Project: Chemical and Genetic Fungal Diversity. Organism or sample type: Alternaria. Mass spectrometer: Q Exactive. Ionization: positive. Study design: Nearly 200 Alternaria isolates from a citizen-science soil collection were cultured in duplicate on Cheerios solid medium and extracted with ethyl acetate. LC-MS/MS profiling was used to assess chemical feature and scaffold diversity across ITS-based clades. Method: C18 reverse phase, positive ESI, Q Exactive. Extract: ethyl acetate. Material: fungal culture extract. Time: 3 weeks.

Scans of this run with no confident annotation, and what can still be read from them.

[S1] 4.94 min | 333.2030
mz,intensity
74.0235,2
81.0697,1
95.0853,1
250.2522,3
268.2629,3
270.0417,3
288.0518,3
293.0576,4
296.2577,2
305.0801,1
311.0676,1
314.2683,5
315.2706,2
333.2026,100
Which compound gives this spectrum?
Ion C18H30NaO4+, likely [M+Na]+ of C18H30O4; structure open.

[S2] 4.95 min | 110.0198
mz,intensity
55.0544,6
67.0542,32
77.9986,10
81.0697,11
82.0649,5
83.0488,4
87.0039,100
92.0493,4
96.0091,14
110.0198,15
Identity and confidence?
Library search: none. No confident formula.

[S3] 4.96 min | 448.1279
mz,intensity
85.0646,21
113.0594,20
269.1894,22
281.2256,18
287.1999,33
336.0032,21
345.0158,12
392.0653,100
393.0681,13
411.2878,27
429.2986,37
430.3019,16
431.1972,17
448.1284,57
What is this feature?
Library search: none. No confident formula. Losses from the precursor: C4H8 to 392.0653. Fragments with one fitting formula: 113.0594 C6H9O2+, 85.0646 C5H9O+.

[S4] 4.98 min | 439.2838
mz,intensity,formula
71.0490,42,C4H7O+
81.0697,17,C6H9+
83.0853,19,C6H11+
107.0853,33,C8H11+
111.0802,24,C7H11O+
121.1009,16,
173.0958,14,C12H13O+
189.0906,44,C12H13O2+
265.1581,17,C19H21O+ loss of C9H18O3
267.1738,15,C19H23O+ loss of C9H16O3
295.2047,28,C21H27O+ loss of C7H12O3
399.1399,36,
421.2735,27,C28H37O3+ loss of H2O
439.2810,100,precursor
What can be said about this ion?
Tentative composition C28H39O4+.

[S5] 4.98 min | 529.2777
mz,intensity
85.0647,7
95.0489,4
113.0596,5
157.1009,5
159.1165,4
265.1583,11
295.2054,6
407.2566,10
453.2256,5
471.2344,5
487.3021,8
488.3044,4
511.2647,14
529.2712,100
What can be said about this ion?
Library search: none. No confident formula. Fragments with one fitting formula: 159.1165 C12H15+, 157.1009 C12H13+, 113.0596 C6H9O2+, 95.0489 C6H7O+, 85.0647 C5H9O+.

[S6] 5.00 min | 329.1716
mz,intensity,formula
81.0697,6,C6H9+
95.0853,7,C7H11+
109.1010,7,C8H13+
113.0958,5,C7H13O+
119.0853,6,C9H11+
121.1009,7,
147.1165,6,C11H15+ loss of C7H11NaO4
189.1633,6,C14H21+ loss of C4H5NaO4
266.2473,27,
284.2578,22,
288.0857,5,
311.1988,8,
312.2526,7,
329.1713,100,precursor
Annotation?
The ion is C18H26NaO4+. This ion alone may not settle the call.

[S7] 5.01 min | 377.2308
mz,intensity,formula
81.0697,21,C6H9+
85.0282,26,C4H5O2+
107.0853,15,C8H11+
119.0853,20,C9H11+
133.1009,17,C10H13+
145.1009,33,C11H13+
159.1165,25,C12H15+
187.1478,23,C14H19+ loss of C8H14O5
201.1634,66,C15H21+ loss of C7H12O5
299.1272,25,
317.1378,20,
341.1734,14,
359.1839,15,
377.2293,100,precursor
What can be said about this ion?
Ion C22H33O5+, likely [M+H]+ of C22H32O5; structure open.

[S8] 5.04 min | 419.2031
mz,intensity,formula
401.1922,100,C21H30NaO6+ loss of H2O
402.1956,15,
419.1982,31,precursor
Best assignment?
Ion C21H32NaO7+, likely [M+Na]+ of C21H32O7; structure open.
